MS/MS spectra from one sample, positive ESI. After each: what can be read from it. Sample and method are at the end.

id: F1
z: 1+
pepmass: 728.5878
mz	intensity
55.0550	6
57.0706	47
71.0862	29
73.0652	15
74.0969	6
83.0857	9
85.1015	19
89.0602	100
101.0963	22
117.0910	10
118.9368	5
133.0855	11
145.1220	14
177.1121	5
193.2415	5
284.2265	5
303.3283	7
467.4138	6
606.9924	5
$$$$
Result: [M+NH4]+ of C38H78O11; a weak lead is CCCCCCCCCCCCCCCCCCOCCOCCOCCOCCOCCOCCOCCOCCOCCOCCO or something close to it. Eluted at 390 s.
Ranked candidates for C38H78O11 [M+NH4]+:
- CCCCCCCCCCCCCCCCCCOCCOCCOCCOCCOCCOCCOCCOCCOCCOCCO 0.66
- not listed 0.34
Peak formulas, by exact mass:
- 55.0550 = C4H7+
- 57.0706 = C4H9+
- 71.0862 = C5H11+
- 73.0652 = C4H9O+
- 83.0857 = C6H11+
- 85.1015 = C6H13+
- 101.0963 = C6H13O+
- 117.0910 = C6H13O2+
- 145.1220 = C8H17O2+

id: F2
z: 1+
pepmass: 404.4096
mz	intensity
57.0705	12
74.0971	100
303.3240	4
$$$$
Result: Low-mass fragments fit 74.0971 C4H12N+, 57.0705 C4H9+. Eluted at 391 s.

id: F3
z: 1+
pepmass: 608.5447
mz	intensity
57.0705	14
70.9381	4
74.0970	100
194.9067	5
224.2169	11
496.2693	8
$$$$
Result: Low-mass fragments fit 74.0970 C4H12N+, 57.0705 C4H9+. Eluted at 396 s.

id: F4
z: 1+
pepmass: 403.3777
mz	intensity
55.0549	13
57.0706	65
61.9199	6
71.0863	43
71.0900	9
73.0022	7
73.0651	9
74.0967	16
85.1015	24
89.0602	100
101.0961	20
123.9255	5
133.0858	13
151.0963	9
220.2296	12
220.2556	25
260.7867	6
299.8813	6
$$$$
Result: [M+H]+ of C24H50O4; a weak lead is 2-[2-(2-octadecoxyethoxy)ethoxy]ethanol, CCCCCCCCCCCCCCCCCCOCCOCCOCCO or something close to it. Eluted at 402 s.
Ranked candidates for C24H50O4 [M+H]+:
- 2-[2-(2-octadecoxyethoxy)ethoxy]ethanol, CCCCCCCCCCCCCCCCCCOCCOCCOCCO 0.68
- not listed 0.32
Peak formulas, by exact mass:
- 55.0549 = C4H7+
- 57.0706 = C4H9+
- 71.0863 = C5H11+
- 73.0651 = C4H9O+
- 85.1015 = C6H13+
- 101.0961 = C6H13O+
- 151.0963 = C6H15O4+

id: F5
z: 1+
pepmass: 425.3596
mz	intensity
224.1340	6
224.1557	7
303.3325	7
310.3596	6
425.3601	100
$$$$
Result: The ion is C24H50NaO4+. This ion alone may not settle the call. Eluted at 404 s.

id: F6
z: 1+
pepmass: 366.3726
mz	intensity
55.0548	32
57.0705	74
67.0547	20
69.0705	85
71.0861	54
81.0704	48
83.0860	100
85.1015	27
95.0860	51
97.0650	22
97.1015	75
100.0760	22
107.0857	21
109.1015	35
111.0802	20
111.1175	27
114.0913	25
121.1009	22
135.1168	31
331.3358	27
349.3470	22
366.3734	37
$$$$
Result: Ion C24H48NO+, likely [M+H]+ of C24H47NO; structure open. Eluted at 410 s.
Peak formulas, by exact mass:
- 55.0548 = C4H7+
- 57.0705 = C4H9+
- 67.0547 = C5H7+
- 69.0705 = C5H9+
- 71.0861 = C5H11+
- 81.0704 = C6H9+
- 83.0860 = C6H11+
- 85.1015 = C6H13+
- 95.0860 = C7H11+
- 97.0650 = C6H9O+
- 97.1015 = C7H13+
- 100.0760 = C5H10NO+
- 107.0857 = C8H11+
- 109.1015 = C8H13+
- 111.0802 = C7H11O+
- 111.1175 = C8H15+
- 114.0913 = C6H12NO+
- 121.1009 = C9H13+
- 135.1168 = C10H15+
- 331.3358 = C24H43+ (loss of H2O + NH3)
- 349.3470 = C24H45O+ (loss of NH3)
- 366.3734 = C24H48NO+ (precursor)

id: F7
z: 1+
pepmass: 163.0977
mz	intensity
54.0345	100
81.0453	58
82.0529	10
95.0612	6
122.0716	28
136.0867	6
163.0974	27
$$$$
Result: Ion C8H11N4+, likely [M+H]+ of C8H10N4; structure open. Eluted at 410 s.
Peak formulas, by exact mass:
- 54.0345 = C3H4N+
- 81.0453 = C4H5N2+ (loss of C4H6N2)
- 95.0612 = C5H7N2+ (loss of C3H4N2)
- 122.0716 = C6H8N3+ (loss of C2H3N)
- 136.0867 = C7H10N3+ (loss of HCN)
- 163.0974 = C8H11N4+ (precursor)

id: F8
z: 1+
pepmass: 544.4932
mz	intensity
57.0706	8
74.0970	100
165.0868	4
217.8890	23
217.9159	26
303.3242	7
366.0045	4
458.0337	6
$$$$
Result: Low-mass fragments fit 74.0970 C4H12N+, 57.0706 C4H9+. Ranked ion formulas (unconfirmed): C32H66NO5+, score 0.71. Eluted at 435 s.

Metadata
Organisms in the study include: Botrytis cinerea, Bacillus subtilis
Acquired on: Q Exactive HF
Preparation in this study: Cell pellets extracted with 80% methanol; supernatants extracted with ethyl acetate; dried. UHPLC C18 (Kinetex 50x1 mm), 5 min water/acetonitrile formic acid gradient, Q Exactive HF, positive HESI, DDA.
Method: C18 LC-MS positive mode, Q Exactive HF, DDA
Data set: Botrytis-Bacillus - Interaction
Repository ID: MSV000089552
